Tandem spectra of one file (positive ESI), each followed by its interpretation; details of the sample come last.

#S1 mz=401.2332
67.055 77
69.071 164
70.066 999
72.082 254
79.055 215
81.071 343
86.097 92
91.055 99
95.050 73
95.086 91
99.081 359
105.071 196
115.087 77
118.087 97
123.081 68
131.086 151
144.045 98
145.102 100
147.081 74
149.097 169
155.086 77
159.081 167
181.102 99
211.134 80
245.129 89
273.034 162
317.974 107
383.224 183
Neutral losses: H2O to 383.224. Fragments with one fitting formula: 149.097 C10H13O+, 145.102 C11H13+, 131.086 C10H11+, 105.071 C8H9+, 99.081 C6H11O+. Formula: undetermined. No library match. RT 11.3 min.

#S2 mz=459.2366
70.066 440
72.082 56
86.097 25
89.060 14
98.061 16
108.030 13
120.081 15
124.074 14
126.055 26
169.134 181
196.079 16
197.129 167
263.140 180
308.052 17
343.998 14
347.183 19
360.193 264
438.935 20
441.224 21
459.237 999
Fragments with one fitting formula: 169.134 C9H17N2O+, 126.055 C6H8NO2+, 86.097 C5H12N+. Formula: undetermined. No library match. RT 11.3 min.

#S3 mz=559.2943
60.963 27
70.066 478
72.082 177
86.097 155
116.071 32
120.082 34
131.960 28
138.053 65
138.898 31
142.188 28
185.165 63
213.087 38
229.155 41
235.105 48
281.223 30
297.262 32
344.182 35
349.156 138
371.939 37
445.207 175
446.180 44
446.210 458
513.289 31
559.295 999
Fragments with one fitting formula: 120.082 C8H10N+, 116.071 C5H10NO2+, 86.097 C5H12N+. Formula: undetermined. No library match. RT 11.4 min.

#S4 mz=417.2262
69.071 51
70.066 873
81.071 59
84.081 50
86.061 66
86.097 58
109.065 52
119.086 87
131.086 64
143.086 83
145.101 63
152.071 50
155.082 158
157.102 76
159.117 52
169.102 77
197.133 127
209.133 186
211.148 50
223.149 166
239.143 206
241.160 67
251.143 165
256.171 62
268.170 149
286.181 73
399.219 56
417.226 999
Fragments with one fitting formula: 169.102 C13H13+, 157.102 C12H13+, 155.082 C7H11N2O2+, 143.086 C11H11+, 119.086 C9H11+. Formula: undetermined. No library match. RT 11.4 min.

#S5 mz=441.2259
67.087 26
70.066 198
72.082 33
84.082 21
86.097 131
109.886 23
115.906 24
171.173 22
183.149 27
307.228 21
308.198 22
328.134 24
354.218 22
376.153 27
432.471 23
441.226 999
Fragments with one fitting formula: 86.097 C5H12N+, 84.082 C5H10N+. Formula: undetermined. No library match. RT 11.4 min.

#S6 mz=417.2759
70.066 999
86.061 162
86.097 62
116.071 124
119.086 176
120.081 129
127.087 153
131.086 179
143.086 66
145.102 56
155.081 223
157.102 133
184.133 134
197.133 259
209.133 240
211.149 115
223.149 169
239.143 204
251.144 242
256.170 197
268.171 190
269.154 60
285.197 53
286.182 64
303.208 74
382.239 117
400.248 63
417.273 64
Neutral losses: H2O + NH3 to 382.239. Tentative composition C24H37N2O4+. Another ion of the same compound would help confirm this. RT 11.4 min.

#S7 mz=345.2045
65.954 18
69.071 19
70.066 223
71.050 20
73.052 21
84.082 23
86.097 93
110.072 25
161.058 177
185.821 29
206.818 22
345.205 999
Fragments with one fitting formula: 110.072 C5H8N3+, 86.097 C5H12N+. Formula: undetermined. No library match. RT 11.4 min.

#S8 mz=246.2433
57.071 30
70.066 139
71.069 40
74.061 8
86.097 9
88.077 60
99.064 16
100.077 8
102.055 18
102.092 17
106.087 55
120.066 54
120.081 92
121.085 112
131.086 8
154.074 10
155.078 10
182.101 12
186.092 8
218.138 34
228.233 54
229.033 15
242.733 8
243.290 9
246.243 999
Neutral losses: H2O to 228.233. The ion is C14H32NO2+. RT 11.4 min.

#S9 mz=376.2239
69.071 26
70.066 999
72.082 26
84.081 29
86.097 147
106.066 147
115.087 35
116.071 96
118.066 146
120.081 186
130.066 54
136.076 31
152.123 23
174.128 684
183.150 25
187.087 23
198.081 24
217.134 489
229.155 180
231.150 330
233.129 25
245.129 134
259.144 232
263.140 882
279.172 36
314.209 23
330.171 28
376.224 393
Tentative composition C20H30N3O4+. Class: Carboxylic acids and derivatives. RT 11.4 min.

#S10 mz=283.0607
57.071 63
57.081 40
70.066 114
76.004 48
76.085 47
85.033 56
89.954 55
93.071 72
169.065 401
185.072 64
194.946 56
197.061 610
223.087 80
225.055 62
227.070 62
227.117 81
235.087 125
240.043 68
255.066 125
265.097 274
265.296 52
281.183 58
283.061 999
Neutral losses: CO to 255.066, C3H2O3 to 197.061. Formula: undetermined. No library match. RT 11.4 min.

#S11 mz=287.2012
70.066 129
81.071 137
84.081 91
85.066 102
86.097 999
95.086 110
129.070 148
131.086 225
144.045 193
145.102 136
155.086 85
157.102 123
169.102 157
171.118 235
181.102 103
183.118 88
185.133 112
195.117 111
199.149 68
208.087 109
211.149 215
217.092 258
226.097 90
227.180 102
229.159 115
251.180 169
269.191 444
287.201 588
Neutral losses: H2O to 269.191, 2 H2O to 251.180, C2H4O2 to 227.180. Fragments with one fitting formula: 171.118 C13H15+, 169.102 C13H13+, 131.086 C10H11+, 129.070 C10H9+, 86.097 C5H12N+. Formula: undetermined. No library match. RT 11.4 min.

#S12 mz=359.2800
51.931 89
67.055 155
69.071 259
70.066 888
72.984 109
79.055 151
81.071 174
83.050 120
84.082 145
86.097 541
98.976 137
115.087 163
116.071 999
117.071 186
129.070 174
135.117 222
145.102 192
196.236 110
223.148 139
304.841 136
Fragments with one fitting formula: 145.102 C11H13+, 135.117 C10H15+, 117.071 C9H9+, 116.071 C5H10NO2+, 86.097 C5H12N+. Formula: undetermined. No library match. RT 11.5 min.

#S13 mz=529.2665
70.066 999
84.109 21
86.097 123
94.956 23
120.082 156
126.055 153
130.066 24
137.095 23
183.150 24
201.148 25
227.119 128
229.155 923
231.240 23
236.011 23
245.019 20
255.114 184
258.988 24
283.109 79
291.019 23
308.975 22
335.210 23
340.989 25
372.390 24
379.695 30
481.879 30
C27H37N4O7+; most likely C27H36N4O7 as [M+H]+. No structure assigned. Another ion of the same compound would help confirm this. RT 11.5 min.

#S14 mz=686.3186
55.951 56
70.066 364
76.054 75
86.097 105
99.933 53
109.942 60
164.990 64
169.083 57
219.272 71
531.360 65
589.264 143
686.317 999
C35H45N5NaO8+; most likely C35H45N5O8 as [M+Na]+. No structure assigned. Another ion of the same compound would help confirm this. RT 11.5 min.

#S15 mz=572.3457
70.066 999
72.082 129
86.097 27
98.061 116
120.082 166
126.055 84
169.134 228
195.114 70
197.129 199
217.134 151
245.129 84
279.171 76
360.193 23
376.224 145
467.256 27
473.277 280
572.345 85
[M+H]+ of C30H45N5O6; a weak lead is CC(C)CC(NC(=O)C(Cc1ccccc1)NC(=O)C1CCCN1C(=O)C1CCCN1C(=O)C(N)C(C)C)C(=O)O or something close to it. Class: Polypeptides. RT 11.5 min.
Chance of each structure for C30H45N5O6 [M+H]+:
CC(C)CC(NC(=O)C(Cc1ccccc1)NC(=O)C1CCCN1C(=O)C1CCCN1C(=O)C(N)C(C)C)C(=O)O (0.51)
something else (0.49)

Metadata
Sample origin: Bacillus amyloliquefaciens
Mass spectrometer: Q Exactive
Preparation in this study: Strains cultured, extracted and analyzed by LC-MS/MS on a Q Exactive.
Strain: GZYCT-4
Title: Tiny Earth JGI strains Batch 1
